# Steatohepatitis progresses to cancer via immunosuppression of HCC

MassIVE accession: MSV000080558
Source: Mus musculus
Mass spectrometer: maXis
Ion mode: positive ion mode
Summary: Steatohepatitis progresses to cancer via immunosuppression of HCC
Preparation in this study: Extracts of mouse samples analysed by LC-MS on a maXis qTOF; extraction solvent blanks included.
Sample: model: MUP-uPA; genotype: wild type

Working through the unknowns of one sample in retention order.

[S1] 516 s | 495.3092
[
97.0998	154 "C7H13+"
98.9829	91 "H4O4P+"
155.0096	1000 "C3H8O5P+"
173.0201	352 "C3H10O6P+"
223.1743	75
229.0472	507
247.0568	274
248.0639	70
327.2849	301 "C20H39O3+"
495.3056	627 "C24H48O8P+ (precursor)"
]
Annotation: Tentatively the lipid LPG O-18:2 (C24H47O8P, [M+H]+). Estimated probability 0.69.

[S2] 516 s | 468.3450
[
75.0431	41 "C3H7O2+"
294.3134	184 "C20H40N+"
312.3259	56 "C20H42NO+"
425.3011	279 "C21H46O6P+"
426.3040	37
448.3171	55
450.3322	150 "C23H49NO5P+"
451.3345	37
466.3284	560
468.3436	1000 "C23H51NO6P+ (precursor)"
]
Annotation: Ion formula C23H51NO6P+; adduct and structure open. Class: Glycerophospholipids. Estimated probability 1.00.

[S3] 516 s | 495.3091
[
81.0686	75 "C6H9+"
98.9837	148 "H4O4P+"
155.0082	1000 "C3H8O5P+"
173.0194	526 "C3H10O6P+"
229.0446	741 "C6H14O7P+"
247.0556	288 "C6H16O8P+"
249.2530	72
327.2881	303 "C20H39O3+"
447.3886	67
495.3073	813 "C24H48O8P+ (precursor)"
]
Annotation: Likely the lipid LPG O-18:2 (C24H47O8P, [M+H]+). Estimated probability 0.71.

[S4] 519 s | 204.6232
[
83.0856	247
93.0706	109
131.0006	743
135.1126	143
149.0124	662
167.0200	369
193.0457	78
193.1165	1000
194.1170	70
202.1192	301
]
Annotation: No confident formula. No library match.

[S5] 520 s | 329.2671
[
95.0853	272 "C7H11+"
97.1004	172 "C7H13+"
121.1006	276 "C9H13+"
135.1148	256 "C10H15+"
219.2081	524 "C16H27+"
237.2197	994 "C16H29O+"
238.2255	213
311.2557	580 "C19H35O3+"
327.3796	1000
329.2666	251 "C19H37O4+ (precursor)"
]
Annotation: Ion formula C19H37O4+; adduct and structure open. Estimated probability 1.00.

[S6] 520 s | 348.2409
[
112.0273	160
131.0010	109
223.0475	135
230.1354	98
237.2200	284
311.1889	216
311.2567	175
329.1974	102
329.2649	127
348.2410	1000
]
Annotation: No confident formula. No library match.

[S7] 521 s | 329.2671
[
121.1005	189 "C9H13+"
123.1154	120 "C9H15+"
135.1160	166 "C10H15+"
219.2082	386 "C16H27+"
237.2197	1000 "C16H29O+"
238.2216	171
255.2296	143 "C16H31O2+"
311.2565	603 "C19H35O3+"
327.3802	522
329.2649	241 "C19H37O4+ (precursor)"
]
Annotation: Likely the lipid MG 16:1 (C19H36O4, [M+H]+). Estimated probability 0.78.

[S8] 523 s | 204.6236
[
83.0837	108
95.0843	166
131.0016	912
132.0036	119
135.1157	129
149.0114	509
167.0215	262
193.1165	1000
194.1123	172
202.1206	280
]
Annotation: No confident formula. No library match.

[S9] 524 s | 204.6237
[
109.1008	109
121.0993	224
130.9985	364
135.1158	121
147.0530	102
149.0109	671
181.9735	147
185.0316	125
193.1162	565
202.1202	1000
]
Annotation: No confident formula. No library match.

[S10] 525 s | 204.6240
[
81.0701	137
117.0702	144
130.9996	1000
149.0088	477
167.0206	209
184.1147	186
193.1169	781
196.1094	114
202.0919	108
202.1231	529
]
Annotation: No confident formula. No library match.

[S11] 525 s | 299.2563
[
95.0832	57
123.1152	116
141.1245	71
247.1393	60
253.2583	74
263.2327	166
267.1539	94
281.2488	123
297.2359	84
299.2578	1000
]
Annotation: Tentative composition C18H35O3+.

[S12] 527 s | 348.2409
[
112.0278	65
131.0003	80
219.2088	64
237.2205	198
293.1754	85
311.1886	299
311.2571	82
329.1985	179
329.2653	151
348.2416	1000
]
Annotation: No confident formula. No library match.

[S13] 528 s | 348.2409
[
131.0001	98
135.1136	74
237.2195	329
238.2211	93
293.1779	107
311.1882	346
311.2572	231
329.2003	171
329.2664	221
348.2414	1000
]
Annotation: No confident formula. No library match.

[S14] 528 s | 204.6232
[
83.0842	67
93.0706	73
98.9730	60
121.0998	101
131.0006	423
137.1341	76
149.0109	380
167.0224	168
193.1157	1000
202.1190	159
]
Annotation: No confident formula. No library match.

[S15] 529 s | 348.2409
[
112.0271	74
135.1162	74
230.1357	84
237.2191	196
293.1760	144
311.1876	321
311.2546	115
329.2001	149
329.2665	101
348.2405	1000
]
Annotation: By mass alone: 135.1162 C10H15+. No confident formula. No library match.

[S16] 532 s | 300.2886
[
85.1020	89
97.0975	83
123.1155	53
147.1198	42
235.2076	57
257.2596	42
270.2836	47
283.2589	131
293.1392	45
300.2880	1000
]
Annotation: Ion formula C18H38NO2+; adduct and structure open.

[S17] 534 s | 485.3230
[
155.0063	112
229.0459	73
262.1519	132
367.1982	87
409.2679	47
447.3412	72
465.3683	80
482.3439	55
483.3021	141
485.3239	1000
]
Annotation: Tentative composition C30H45O5+. A better scan would help confirm this.

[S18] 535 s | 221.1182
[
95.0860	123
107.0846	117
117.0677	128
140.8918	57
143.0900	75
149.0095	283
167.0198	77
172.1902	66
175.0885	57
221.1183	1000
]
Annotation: By mass alone: 95.0860 C7H11+. No confident formula. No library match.

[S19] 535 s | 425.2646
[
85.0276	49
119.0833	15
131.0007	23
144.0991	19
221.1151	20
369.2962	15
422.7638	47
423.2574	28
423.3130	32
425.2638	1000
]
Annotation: Tentative composition C25H38NaO4+. Another ion of the same compound would help confirm this.

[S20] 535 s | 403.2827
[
93.0685	81 "C7H9+"
109.1013	90 "C8H13+"
131.0838	87 "C10H11+"
135.1143	103 "C10H15+"
157.0979	101
173.1305	107 "C13H17+"
293.2227	83 "C22H29+"
311.2346	182 "C22H31O+"
329.2455	89 "C22H33O2+"
403.2828	1000 "C25H39O4+ (precursor)"
]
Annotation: Tentative composition C25H39O4+. Estimated probability 0.80.

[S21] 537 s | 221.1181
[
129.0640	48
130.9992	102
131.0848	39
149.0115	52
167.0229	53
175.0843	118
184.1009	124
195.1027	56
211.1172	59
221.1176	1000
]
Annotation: By mass alone: 131.0848 C10H11+. No confident formula. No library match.

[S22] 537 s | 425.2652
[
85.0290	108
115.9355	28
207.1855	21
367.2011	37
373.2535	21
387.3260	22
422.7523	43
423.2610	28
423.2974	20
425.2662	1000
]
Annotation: Tentative composition C25H38NaO4+. Another ion of the same compound would help confirm this.

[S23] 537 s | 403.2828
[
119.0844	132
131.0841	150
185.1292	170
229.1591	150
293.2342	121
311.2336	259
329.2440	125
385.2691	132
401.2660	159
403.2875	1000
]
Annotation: Mass differences fit H2O to 385.2691. No confident formula. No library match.

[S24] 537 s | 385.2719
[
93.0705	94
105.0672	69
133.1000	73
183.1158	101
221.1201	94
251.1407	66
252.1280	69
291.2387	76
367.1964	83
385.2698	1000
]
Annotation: Tentative composition C25H37O3+. A better scan would help confirm this.

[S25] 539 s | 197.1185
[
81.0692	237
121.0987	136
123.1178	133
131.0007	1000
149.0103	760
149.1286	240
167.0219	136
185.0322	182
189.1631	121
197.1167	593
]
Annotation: Mass differences fit C2H2O3 to 123.1178. No confident formula. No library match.

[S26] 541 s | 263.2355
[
79.0542	57 "C6H7+"
81.0711	282
95.0836	123 "C7H11+"
123.1187	81
133.0999	76 "C10H13+"
137.1341	61
147.1144	59 "C11H15+"
175.1470	69 "C13H19+"
245.2265	181 "C18H29+"
263.2359	1000 "C18H31O+ (precursor)"
]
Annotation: Ion formula C18H31O+; adduct and structure open. Estimated probability 0.97.

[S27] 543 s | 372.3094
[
81.0703	155 "C6H9+"
123.1166	159 "C9H15+"
131.0004	183
245.2240	390 "C18H29+"
263.2343	1000 "C18H31O+"
264.2401	202
337.2036	244
337.2724	426 "C21H37O3+"
338.2752	136
355.2822	155 "C21H39O4+"
]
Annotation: C21H42NO4+; most likely C21H38O4 as [M+NH4]+. No structure assigned. Estimated probability 0.97.

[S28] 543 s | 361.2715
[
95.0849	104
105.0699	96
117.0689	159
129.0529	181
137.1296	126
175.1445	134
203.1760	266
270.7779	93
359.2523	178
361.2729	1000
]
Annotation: Tentative composition C23H37O3+.

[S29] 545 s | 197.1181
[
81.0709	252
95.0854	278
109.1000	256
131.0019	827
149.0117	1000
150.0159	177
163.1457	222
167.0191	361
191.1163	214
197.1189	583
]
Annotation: By mass alone: 95.0854 C7H11+, 81.0709 C6H9+. No confident formula. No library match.

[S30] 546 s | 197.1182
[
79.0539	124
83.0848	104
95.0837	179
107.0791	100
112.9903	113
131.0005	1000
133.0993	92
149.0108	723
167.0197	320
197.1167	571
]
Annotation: By mass alone: 83.0848 C6H11+, 79.0539 C6H7+. No confident formula. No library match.

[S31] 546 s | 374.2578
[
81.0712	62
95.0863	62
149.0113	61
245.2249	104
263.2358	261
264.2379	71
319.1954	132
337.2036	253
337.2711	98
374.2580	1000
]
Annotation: By mass alone: 95.0863 C7H11+. No confident formula. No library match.

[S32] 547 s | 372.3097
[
81.0704	119 "C6H9+"
95.0856	124 "C7H11+"
123.1156	122 "C9H15+"
131.0000	132
245.2235	437 "C18H29+"
263.2355	1000 "C18H31O+"
264.2399	191
337.2032	297
337.2724	344 "C21H37O3+"
355.2823	185 "C21H39O4+"
]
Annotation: C21H42NO4+; most likely C21H38O4 as [M+NH4]+. No structure assigned. Estimated probability 0.98.

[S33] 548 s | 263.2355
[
81.0697	104 "C6H9+"
95.0855	120 "C7H11+"
109.1001	89 "C8H13+"
121.1003	55 "C9H13+"
123.1155	55 "C9H15+"
163.1447	77
165.1613	72 "C12H21+"
245.2236	209 "C18H29+"
246.2279	65
263.2352	1000 "C18H31O+ (precursor)"
]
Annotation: C18H31O+; most likely C18H32O2 as [M+H-H2O]+. No structure assigned. Class: Fatty Acyls. Estimated probability 0.81.

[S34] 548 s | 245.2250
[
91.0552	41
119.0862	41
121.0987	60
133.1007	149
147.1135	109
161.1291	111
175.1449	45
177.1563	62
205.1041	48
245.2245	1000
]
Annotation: Tentative composition C18H29+.
